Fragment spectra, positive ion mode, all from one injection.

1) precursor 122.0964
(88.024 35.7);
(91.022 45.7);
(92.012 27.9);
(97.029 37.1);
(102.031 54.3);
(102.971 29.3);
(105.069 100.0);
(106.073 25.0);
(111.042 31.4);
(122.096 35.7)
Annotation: Ion formula probably C8H12N+. Much of the strong signal is not assigned to this ion. RT 3.0 min.

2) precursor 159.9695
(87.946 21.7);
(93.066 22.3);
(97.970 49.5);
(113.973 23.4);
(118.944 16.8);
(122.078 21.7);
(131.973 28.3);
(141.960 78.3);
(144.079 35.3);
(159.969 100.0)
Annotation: Reads as inorganic or metal-containing ion. (p = 0.65). RT 1.4 min.

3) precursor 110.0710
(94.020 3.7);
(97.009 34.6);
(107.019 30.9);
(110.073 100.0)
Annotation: Ion formula probably C5H8N3+. RT 9.0 min.

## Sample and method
Organism: Porites lobata
Mass spectrometer: maXis
Run details: method: positive mode LC-MS, maXis
Title: Waiopae Positive LCMS profile
Keywords: marine
